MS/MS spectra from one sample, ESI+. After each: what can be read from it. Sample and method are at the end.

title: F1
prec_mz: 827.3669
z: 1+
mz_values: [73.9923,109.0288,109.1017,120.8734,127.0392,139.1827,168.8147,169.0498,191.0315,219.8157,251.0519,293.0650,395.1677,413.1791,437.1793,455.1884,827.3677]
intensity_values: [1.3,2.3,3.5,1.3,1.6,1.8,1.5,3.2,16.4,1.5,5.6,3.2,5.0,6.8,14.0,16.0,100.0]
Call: Likely formula C38H60O18 ([M+Na]+, ion C38H60NaO18+). RT = 7.1 min.
Fragment ions: m/z 109.0288 C6H5O2+ | m/z 109.1017 C8H13+ | m/z 127.0392 C6H7O3+ | m/z 169.0498 C8H9O4+ | m/z 191.0315 C8H8NaO4+ | m/z 395.1677 C18H28NaO8+ | m/z 413.1791 C18H30NaO9+ | m/z 437.1793 C20H30NaO9+ | m/z 455.1884 C20H32NaO10+ | m/z 827.3677 C38H60NaO18+ (precursor)

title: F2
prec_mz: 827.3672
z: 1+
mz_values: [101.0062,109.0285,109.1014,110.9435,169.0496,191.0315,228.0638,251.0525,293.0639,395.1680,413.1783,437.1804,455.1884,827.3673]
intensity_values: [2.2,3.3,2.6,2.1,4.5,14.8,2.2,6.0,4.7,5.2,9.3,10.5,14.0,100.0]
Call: Likely formula C38H60O18 ([M+Na]+, ion C38H60NaO18+). RT = 7.0 min.
Fragment ions: m/z 109.0285 C6H5O2+ | m/z 109.1014 C8H13+ | m/z 169.0496 C8H9O4+ | m/z 191.0315 C8H8NaO4+ | m/z 228.0638 C10H12O6+• | m/z 251.0525 C10H12NaO6+ | m/z 293.0639 C12H14NaO7+ | m/z 395.1680 C18H28NaO8+ | m/z 413.1783 C18H30NaO9+ | m/z 437.1804 C22H29O9+ | m/z 455.1884 C20H32NaO10+ | m/z 827.3673 C38H60NaO18+ (precursor)

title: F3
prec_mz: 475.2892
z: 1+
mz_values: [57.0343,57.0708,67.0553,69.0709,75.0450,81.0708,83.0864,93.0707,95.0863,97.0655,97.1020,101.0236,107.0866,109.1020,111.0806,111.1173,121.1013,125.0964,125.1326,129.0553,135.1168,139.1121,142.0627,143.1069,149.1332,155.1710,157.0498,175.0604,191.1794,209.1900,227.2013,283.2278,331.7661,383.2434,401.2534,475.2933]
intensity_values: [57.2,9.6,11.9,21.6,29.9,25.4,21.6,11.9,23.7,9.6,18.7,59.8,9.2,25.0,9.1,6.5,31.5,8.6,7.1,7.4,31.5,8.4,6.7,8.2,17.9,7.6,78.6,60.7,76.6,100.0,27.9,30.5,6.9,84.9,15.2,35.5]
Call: Ion formula probably C24H43O9+. RT = 7.2 min.
Fragment ions: m/z 57.0343 C3H5O+ | m/z 57.0708 C4H9+ | m/z 67.0553 C5H7+ | m/z 69.0709 C5H9+ | m/z 75.0450 C3H7O2+ | m/z 81.0708 C6H9+ | m/z 83.0864 C6H11+ | m/z 93.0707 C7H9+ | m/z 95.0863 C7H11+ | m/z 97.0655 C6H9O+ | m/z 97.1020 C7H13+ | m/z 101.0236 C4H5O3+ | m/z 107.0866 C8H11+ | m/z 109.1020 C8H13+ | m/z 111.0806 C7H11O+ | m/z 111.1173 C8H15+ | m/z 121.1013 C9H13+ | m/z 125.0964 C8H13O+ | m/z 125.1326 C9H17+ | m/z 129.0553 C6H9O3+ | m/z 135.1168 C10H15+ | m/z 139.1121 C9H15O+ | m/z 143.1069 C8H15O2+ | m/z 149.1332 C11H17+ | m/z 157.0498 C7H9O4+ | m/z 175.0604 C7H11O5+ | m/z 191.1794 C14H23+ | m/z 209.1900 C14H25O+ | m/z 227.2013 C14H27O2+ | m/z 283.2278 C17H31O3+ | m/z 383.2434 C21H35O6+ | m/z 401.2534 C21H37O7+ | m/z 475.2933 C24H43O9+ (precursor)

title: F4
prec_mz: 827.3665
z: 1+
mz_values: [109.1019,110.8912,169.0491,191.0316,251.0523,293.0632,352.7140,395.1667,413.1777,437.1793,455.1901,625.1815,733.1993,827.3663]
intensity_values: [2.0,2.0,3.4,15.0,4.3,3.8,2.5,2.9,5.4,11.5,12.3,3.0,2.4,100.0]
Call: Likely formula C38H60O18 ([M+Na]+, ion C38H60NaO18+). RT = 7.0 min.
Fragment ions: m/z 109.1019 C8H13+ | m/z 169.0491 C8H9O4+ | m/z 191.0316 C8H8NaO4+ | m/z 251.0523 C10H12NaO6+ | m/z 293.0632 C12H14NaO7+ | m/z 413.1777 C18H30NaO9+ | m/z 437.1793 C20H30NaO9+ | m/z 455.1901 C20H32NaO10+ | m/z 827.3663 C38H60NaO18+ (precursor)

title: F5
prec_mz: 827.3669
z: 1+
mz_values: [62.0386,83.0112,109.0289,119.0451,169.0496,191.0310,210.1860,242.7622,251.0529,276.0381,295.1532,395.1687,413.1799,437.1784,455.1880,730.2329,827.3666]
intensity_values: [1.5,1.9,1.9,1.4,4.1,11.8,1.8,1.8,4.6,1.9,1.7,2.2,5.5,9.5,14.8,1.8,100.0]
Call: Likely formula C38H60O18 ([M+Na]+, ion C38H60NaO18+). RT = 7.1 min.
Fragment ions: m/z 83.0112 C2H4NaO2+ | m/z 109.0289 C6H5O2+ | m/z 169.0496 C8H9O4+ | m/z 191.0310 C8H8NaO4+ | m/z 251.0529 C10H12NaO6+ | m/z 395.1687 C18H28NaO8+ | m/z 413.1799 C18H30NaO9+ | m/z 437.1784 C20H30NaO9+ | m/z 827.3666 C38H60NaO18+ (precursor)

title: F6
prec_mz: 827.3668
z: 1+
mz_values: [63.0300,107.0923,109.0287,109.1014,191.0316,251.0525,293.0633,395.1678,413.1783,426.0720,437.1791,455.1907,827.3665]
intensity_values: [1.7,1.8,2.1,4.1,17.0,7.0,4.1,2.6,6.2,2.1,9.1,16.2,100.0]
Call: Likely formula C38H60O18 ([M+Na]+, ion C38H60NaO18+). RT = 7.0 min.
Fragment ions: m/z 109.0287 C6H5O2+ | m/z 109.1014 C8H13+ | m/z 191.0316 C8H8NaO4+ | m/z 251.0525 C10H12NaO6+ | m/z 293.0633 C12H14NaO7+ | m/z 395.1678 C18H28NaO8+ | m/z 413.1783 C18H30NaO9+ | m/z 437.1791 C20H30NaO9+ | m/z 827.3665 C38H60NaO18+ (precursor)

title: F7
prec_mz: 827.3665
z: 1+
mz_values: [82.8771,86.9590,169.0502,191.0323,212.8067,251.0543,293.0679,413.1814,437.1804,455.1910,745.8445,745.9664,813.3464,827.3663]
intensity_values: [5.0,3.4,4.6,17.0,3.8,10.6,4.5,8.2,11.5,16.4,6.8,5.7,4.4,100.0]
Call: Likely formula C38H60O18 ([M+Na]+, ion C38H60NaO18+). RT = 7.1 min.
Fragment ions: m/z 169.0502 C8H9O4+ | m/z 191.0323 C8H8NaO4+ | m/z 413.1814 C20H29O9+ | m/z 437.1804 C22H29O9+ | m/z 455.1910 C22H31O10+ | m/z 827.3663 C38H60NaO18+ (precursor)

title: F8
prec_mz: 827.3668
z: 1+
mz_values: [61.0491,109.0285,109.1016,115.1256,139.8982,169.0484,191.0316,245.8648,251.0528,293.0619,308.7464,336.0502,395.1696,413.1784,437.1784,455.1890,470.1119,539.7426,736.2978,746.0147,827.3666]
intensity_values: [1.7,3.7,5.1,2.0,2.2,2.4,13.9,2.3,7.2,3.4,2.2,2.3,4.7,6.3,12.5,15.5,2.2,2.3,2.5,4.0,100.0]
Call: Likely formula C38H60O18 ([M+Na]+, ion C38H60NaO18+). RT = 7.0 min.
Fragment ions: m/z 109.0285 C6H5O2+ | m/z 109.1016 C8H13+ | m/z 169.0484 C6H10NaO4+ | m/z 191.0316 C8H8NaO4+ | m/z 251.0528 C10H12NaO6+ | m/z 395.1696 C20H27O8+ | m/z 413.1784 C18H30NaO9+ | m/z 437.1784 C20H30NaO9+ | m/z 455.1890 C20H32NaO10+ | m/z 827.3666 C38H60NaO18+ (precursor)

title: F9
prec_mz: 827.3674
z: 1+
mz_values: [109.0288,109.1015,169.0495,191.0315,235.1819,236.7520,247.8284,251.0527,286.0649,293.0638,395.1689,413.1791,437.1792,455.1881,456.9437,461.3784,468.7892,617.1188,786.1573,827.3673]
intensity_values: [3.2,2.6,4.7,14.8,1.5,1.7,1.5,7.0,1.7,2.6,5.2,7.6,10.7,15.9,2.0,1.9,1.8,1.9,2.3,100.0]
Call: Likely formula C38H60O18 ([M+Na]+, ion C38H60NaO18+). RT = 7.0 min.
Fragment ions: m/z 109.0288 C6H5O2+ | m/z 109.1015 C8H13+ | m/z 169.0495 C8H9O4+ | m/z 191.0315 C8H8NaO4+ | m/z 251.0527 C10H12NaO6+ | m/z 293.0638 C12H14NaO7+ | m/z 395.1689 C18H28NaO8+ | m/z 413.1791 C18H30NaO9+ | m/z 437.1792 C20H30NaO9+ | m/z 461.3784 C33H49O+ | m/z 827.3673 C38H60NaO18+ (precursor)

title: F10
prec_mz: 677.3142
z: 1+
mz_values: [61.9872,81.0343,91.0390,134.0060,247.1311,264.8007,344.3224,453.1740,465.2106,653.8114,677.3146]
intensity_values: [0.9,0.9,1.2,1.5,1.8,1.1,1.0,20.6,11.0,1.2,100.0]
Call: Ion formula probably C33H50NaO13+. RT = 7.1 min.
Fragment ions: m/z 81.0343 C5H5O+ | m/z 91.0390 C3H7O3+ | m/z 247.1311 C13H20NaO3+ | m/z 453.1740 C20H30NaO10+ | m/z 465.2106 C22H34NaO9+ | m/z 677.3146 C33H50NaO13+ (precursor)
Possible structures for C33H50O13 [M+Na]+ (probability): 13% COC(=O)C=C1CC2CC(C(C)O)OC(=O)CC(O)CC3CCCC(CC4CCOC(C=CC(C)(C)C(O)(O2)C1OC(C)=O)O4)O3 | 87% none of these

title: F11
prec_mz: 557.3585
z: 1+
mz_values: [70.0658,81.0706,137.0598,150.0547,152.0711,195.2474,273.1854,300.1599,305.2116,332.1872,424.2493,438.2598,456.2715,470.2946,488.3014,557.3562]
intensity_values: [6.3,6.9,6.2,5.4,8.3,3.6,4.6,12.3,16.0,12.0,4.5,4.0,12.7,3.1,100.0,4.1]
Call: By mass alone: 152.0711 C8H10NO2+, 150.0547 C8H8NO2+, 137.0598 C8H9O2+. Tentative formulas, best first: C32H49N2O6+ (66% of fragment height). RT = 7.0 min

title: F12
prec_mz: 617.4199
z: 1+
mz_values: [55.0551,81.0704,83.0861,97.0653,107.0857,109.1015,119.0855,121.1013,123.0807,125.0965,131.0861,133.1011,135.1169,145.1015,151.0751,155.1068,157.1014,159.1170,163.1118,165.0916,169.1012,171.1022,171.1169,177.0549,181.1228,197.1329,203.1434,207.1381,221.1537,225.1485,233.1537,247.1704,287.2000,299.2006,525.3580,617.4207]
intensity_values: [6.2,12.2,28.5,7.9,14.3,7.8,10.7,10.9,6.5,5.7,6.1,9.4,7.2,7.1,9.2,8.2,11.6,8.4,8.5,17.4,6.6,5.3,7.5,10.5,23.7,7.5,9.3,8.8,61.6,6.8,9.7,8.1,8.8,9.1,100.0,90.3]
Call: Likely formula C40H56O5 ([M+H]+, ion C40H57O5+). Class: Prenol lipids. RT = 7.0 min.
Fragment ions: m/z 55.0551 C4H7+ | m/z 81.0704 C6H9+ | m/z 83.0861 C6H11+ | m/z 97.0653 C6H9O+ | m/z 107.0857 C8H11+ | m/z 109.1015 C8H13+ | m/z 119.0855 C9H11+ | m/z 121.1013 C9H13+ | m/z 123.0807 C8H11O+ | m/z 125.0965 C8H13O+ | m/z 131.0861 C10H11+ | m/z 133.1011 C10H13+ | m/z 135.1169 C10H15+ | m/z 145.1015 C11H13+ | m/z 151.0751 C9H11O2+ | m/z 155.1068 C9H15O2+ | m/z 157.1014 C12H13+ | m/z 159.1170 C12H15+ | m/z 163.1118 C11H15O+ | m/z 165.0916 C10H13O2+ | m/z 169.1012 C13H13+ | m/z 171.1022 C9H15O3+ | m/z 171.1169 C13H15+ | m/z 177.0549 C10H9O3+ | m/z 181.1228 C11H17O2+ | m/z 197.1329 C15H17+ | m/z 203.1434 C14H19O+ | m/z 207.1381 C13H19O2+ | m/z 221.1537 C14H21O2+ | m/z 225.1485 C13H21O3+ | m/z 233.1537 C15H21O2+ | m/z 247.1704 C16H23O2+ | m/z 299.2006 C20H27O2+ | m/z 525.3580 C33H49O5+ | m/z 617.4207 C40H57O5+ (precursor)

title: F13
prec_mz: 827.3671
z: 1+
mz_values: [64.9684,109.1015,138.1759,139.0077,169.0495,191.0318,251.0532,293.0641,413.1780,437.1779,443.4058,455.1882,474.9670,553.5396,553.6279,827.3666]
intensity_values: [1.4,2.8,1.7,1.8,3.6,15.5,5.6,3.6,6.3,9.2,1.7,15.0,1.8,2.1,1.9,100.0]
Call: Likely formula C38H60O18 ([M+Na]+, ion C38H60NaO18+). RT = 7.0 min.
Fragment ions: m/z 109.1015 C8H13+ | m/z 169.0495 C8H9O4+ | m/z 191.0318 C8H8NaO4+ | m/z 251.0532 C10H12NaO6+ | m/z 293.0641 C12H14NaO7+ | m/z 413.1780 C18H30NaO9+ | m/z 437.1779 C20H30NaO9+ | m/z 455.1882 C20H32NaO10+ | m/z 827.3666 C38H60NaO18+ (precursor)

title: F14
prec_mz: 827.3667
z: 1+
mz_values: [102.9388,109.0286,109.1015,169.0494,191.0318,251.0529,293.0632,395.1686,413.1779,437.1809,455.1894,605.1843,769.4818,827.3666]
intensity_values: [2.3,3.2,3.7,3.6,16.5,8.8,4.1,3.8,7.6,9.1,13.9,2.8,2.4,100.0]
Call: Likely formula C38H60O18 ([M+Na]+, ion C38H60NaO18+). RT = 7.1 min.
Fragment ions: m/z 109.0286 C6H5O2+ | m/z 109.1015 C8H13+ | m/z 169.0494 C8H9O4+ | m/z 191.0318 C8H8NaO4+ | m/z 251.0529 C10H12NaO6+ | m/z 293.0632 C12H14NaO7+ | m/z 395.1686 C18H28NaO8+ | m/z 413.1779 C18H30NaO9+ | m/z 437.1809 C22H29O9+ | m/z 455.1894 C20H32NaO10+ | m/z 827.3666 C38H60NaO18+ (precursor)

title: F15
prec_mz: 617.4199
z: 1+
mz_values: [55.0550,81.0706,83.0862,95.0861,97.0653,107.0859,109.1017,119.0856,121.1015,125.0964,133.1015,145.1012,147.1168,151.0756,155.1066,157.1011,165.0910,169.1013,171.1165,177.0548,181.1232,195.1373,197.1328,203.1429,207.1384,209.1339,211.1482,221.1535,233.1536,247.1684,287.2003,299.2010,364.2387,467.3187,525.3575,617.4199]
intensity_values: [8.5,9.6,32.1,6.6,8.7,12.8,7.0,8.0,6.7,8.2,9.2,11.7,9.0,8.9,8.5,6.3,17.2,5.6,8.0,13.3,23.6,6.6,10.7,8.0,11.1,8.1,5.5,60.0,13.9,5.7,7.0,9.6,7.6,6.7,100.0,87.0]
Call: Likely formula C40H56O5 ([M+H]+, ion C40H57O5+). RT = 7.1 min.
Fragment ions: m/z 55.0550 C4H7+ | m/z 81.0706 C6H9+ | m/z 83.0862 C6H11+ | m/z 95.0861 C7H11+ | m/z 97.0653 C6H9O+ | m/z 107.0859 C8H11+ | m/z 109.1017 C8H13+ | m/z 119.0856 C9H11+ | m/z 121.1015 C9H13+ | m/z 125.0964 C8H13O+ | m/z 133.1015 C10H13+ | m/z 145.1012 C11H13+ | m/z 147.1168 C11H15+ | m/z 151.0756 C9H11O2+ | m/z 155.1066 C9H15O2+ | m/z 157.1011 C12H13+ | m/z 165.0910 C10H13O2+ | m/z 169.1013 C13H13+ | m/z 171.1165 C13H15+ | m/z 177.0548 C10H9O3+ | m/z 181.1232 C11H17O2+ | m/z 195.1373 C12H19O2+ | m/z 197.1328 C15H17+ | m/z 203.1429 C14H19O+ | m/z 207.1384 C13H19O2+ | m/z 211.1482 C16H19+ | m/z 221.1535 C14H21O2+ | m/z 233.1536 C15H21O2+ | m/z 287.2003 C19H27O2+ | m/z 299.2010 C20H27O2+ | m/z 525.3575 C33H49O5+ | m/z 617.4199 C40H57O5+ (precursor)

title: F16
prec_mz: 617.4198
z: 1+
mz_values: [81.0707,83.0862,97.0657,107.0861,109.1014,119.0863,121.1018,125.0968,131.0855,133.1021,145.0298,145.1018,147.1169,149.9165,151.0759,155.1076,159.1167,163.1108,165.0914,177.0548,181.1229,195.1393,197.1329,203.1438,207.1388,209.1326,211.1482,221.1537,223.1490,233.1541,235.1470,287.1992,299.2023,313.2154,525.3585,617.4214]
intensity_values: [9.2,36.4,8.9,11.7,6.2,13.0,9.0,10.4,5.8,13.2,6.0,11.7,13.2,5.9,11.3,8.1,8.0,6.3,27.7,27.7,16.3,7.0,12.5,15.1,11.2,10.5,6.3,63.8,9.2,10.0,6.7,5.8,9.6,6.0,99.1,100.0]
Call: Likely formula C40H56O5 ([M+H]+, ion C40H57O5+). Class: Prenol lipids. RT = 7.1 min.
Fragment ions: m/z 81.0707 C6H9+ | m/z 83.0862 C6H11+ | m/z 97.0657 C6H9O+ | m/z 107.0861 C8H11+ | m/z 109.1014 C8H13+ | m/z 119.0863 C9H11+ | m/z 121.1018 C9H13+ | m/z 125.0968 C8H13O+ | m/z 131.0855 C10H11+ | m/z 133.1021 C10H13+ | m/z 145.1018 C11H13+ | m/z 147.1169 C11H15+ | m/z 151.0759 C9H11O2+ | m/z 155.1076 C9H15O2+ | m/z 159.1167 C12H15+ | m/z 165.0914 C10H13O2+ | m/z 177.0548 C10H9O3+ | m/z 181.1229 C11H17O2+ | m/z 197.1329 C15H17+ | m/z 203.1438 C14H19O+ | m/z 207.1388 C13H19O2+ | m/z 209.1326 C16H17+ | m/z 211.1482 C16H19+ | m/z 221.1537 C14H21O2+ | m/z 223.1490 C17H19+ | m/z 233.1541 C15H21O2+ | m/z 525.3585 C33H49O5+ | m/z 617.4214 C40H57O5+ (precursor)

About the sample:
Source given for the study: Viridiplantae
Mass spectrometer: Orbitrap Fusion
This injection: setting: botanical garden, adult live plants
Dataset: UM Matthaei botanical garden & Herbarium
